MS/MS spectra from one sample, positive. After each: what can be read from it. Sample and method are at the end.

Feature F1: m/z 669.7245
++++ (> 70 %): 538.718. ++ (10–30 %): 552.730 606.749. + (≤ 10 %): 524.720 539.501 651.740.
Likely inorganic or metal-containing ion. This scan alone may not settle the call. Retention time: 67.3 min.

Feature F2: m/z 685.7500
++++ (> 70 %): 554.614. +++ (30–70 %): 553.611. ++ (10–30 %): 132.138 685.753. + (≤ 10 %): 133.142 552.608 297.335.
Likely inorganic or metal-containing ion. This scan alone may not settle the call. Retention time: 67.7 min.

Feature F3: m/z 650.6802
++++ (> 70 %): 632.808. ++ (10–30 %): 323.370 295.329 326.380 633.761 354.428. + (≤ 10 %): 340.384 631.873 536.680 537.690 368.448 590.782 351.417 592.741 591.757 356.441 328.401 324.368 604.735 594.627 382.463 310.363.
Tentative composition C43H88NO2+. This scan alone may not settle the call. Retention time: 67.4 min.

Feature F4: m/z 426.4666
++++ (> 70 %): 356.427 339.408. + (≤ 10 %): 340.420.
Ion formula C28H60NO+; adduct and structure open. This scan alone may not settle the call. Retention time: 67.6 min.

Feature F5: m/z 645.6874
++++ (> 70 %): 645.692 [precursor]. ++ (10–30 %): 123.117 [C9H15+] 109.101 [C8H13+] 95.086 [C7H11+] 97.101 [C7H13+]. + (≤ 10 %): 137.132 [C10H17+] 111.117 [C8H15+] 99.080 [C6H11O+] 151.148 [C11H19+] 165.164 [C12H21+] 125.132 [C9H17+] 113.096 [C7H13O+] 324.362 141.127 [C9H17O+] 627.654 628.674 325.366 113.060 127.112 [C8H15O+] 121.101 [C9H13+] 155.107 179.179 [C13H23+].
Tentative composition C45H89O+. Retention time: 67.9 min.

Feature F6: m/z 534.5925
++++ (> 70 %): 534.599 [precursor]. + (≤ 10 %): 296.332 [C20H42N+] 297.335.
Tentative composition C37H76N+. Retention time: 67.7 min.

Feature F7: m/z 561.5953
++++ (> 70 %): 561.596 [precursor]. +++ (30–70 %): 123.117 [C9H15+] 109.101 [C8H13+] 95.086 [C7H11+]. ++ (10–30 %): 137.132 [C10H17+] 97.101 [C7H13+] 111.117 [C8H15+] 151.148 [C11H19+] 165.163 [C12H21+] 125.132 [C9H17+] 99.080 [C6H11O+]. + (≤ 10 %): 141.127 [C9H17O+] 179.179 [C13H23+] 113.096 [C7H13O+] 348.362 379.391 [C26H51O+] 225.221 [C15H29O+] 351.363 [C24H47O+] 253.253 [C17H33O+] 337.346 [C23H45O+] 292.300 295.299 [C20H39O+].
Tentative composition C39H77O+. Retention time: 67.2 min.
Chance of each structure for C39H76O [M+H]+: nonatriacont-30-en-2-one, CCCCCCCCC=CCCCCCCCCCCCCCCCCCCCCCCCCCCCC(C)=O: 0.35; none of these: 0.65

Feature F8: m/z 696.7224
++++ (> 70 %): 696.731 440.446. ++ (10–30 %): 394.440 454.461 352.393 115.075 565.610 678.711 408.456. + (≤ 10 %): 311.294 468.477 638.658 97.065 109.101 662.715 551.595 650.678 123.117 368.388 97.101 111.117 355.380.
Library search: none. Candidate ion formulas, none certain: C45H94NO3+ 0.77. If right, neutral C45H93NO3, [M+H]+. Under C45H94NO3+: main product ions: 678.711 C45H92NO2+, 650.678 C43H88NO2+, 468.477 C30H62NO2+, 454.461 C29H60NO2+, 440.446 C28H58NO2+, 408.456 C28H58N+, 394.440 C27H56N+, 352.393 C24H50N+, 311.294 C20H39O2+, 123.117 C9H15+, 115.075 C6H11O2+, 109.101 C8H13+, 97.065 C6H9O+. Losses from the precursor: H2O to 678.711. Retention time: 67.5 min.

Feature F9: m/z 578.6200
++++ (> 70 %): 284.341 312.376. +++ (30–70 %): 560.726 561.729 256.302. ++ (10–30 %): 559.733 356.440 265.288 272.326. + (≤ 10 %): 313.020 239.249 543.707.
Tentative composition C39H80NO+. This scan alone may not settle the call. Retention time: 67.2 min.

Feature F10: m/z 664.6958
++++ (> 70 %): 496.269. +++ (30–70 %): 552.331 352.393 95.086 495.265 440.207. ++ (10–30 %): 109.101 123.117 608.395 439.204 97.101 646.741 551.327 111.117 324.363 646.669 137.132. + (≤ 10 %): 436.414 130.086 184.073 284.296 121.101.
Tentative composition C44H90NO2+. This scan alone may not settle the call. Retention time: 67.6 min.

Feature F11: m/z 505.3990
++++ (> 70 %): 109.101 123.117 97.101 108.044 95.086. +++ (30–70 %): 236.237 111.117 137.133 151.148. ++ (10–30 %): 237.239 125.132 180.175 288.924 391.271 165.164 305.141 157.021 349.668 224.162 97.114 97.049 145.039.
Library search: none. Candidate ion formulas, none certain: C30H53N2O4+ 0.30. By mass alone: 165.164 C12H21+, 137.133 C10H17+, 125.132 C9H17+, 123.117 C9H15+, 111.117 C8H15+, 109.101 C8H13+, 97.101 C7H13+, 95.086 C7H11+. Retention time: 67.7 min.

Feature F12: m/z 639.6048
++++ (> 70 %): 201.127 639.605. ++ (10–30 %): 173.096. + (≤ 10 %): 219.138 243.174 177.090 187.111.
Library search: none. Candidate ion formulas, none certain: C44H79O2+ 0.74; C39H79N2O4+ 0.17. If right, neutral C44H78O2, [M+H]+. Under C44H79O2+: fragments: 219.138 C14H19O2+, 201.127 C14H17O+, 173.096 C12H13O+. Retention time: 67.8 min.

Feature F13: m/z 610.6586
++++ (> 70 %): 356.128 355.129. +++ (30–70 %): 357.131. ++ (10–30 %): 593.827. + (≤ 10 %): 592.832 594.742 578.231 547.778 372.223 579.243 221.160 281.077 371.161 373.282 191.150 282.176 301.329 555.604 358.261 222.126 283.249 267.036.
Likely siloxane background ion. This scan alone may not settle the call. Retention time: 67.8 min.

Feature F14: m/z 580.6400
++++ (> 70 %): 580.638 [precursor]. +++ (30–70 %): 300.326 [C19H42NO+]. ++ (10–30 %): 296.331 [C20H42N+] 324.362 [C22H46N+] 562.630 [C39H80N+ loss of H2O]. + (≤ 10 %): 282.316 [C19H40N+] 328.357 [C21H46NO+] 327.345 268.300 [C18H38N+] 272.295 [C17H38NO+] 326.341 [C21H44NO+] 352.393 [C24H50N+] 270.279 [C17H36NO+] 356.388 [C23H50NO+] 271.282 561.617 95.086 310.347 97.101 109.101 534.598.
C39H82NO+; most likely C39H81NO as [M+H]+. No structure assigned. Likely class: Organonitrogen compounds. Retention time: 67.4 min.

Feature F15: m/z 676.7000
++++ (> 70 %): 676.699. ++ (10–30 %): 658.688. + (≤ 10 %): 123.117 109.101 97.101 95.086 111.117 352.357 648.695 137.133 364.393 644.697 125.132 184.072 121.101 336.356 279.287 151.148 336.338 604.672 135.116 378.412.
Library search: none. Candidate ion formulas, none certain: C45H90NO2+ 0.72. Under C45H90NO2+: fragments: 658.688 C45H88NO+, 604.672 C42H86N+, 378.412 C26H52N+, 364.393 C25H50N+, 352.357 C23H46NO+, 151.148 C11H19+, 137.133 C10H17+, 135.116 C10H15+, 125.132 C9H17+, 123.117 C9H15+, 121.101 C9H13+, 111.117 C8H15+, 109.101 C8H13+, 97.101 C7H13+, 95.086 C7H11+. Losses from the precursor: H2O to 658.688. Retention time: 67.3 min.

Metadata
Species: Homo sapiens
Acquired on: LTQ Orbitrap Velos
Study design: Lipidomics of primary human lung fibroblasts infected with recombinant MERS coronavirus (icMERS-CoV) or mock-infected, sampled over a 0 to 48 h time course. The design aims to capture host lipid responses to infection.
Run details: material: primary lung fibroblasts; time: 24 h; treatment: mock infection (control); method: lipidomics LC-MS/MS, HSST3 column, positive mode
Project: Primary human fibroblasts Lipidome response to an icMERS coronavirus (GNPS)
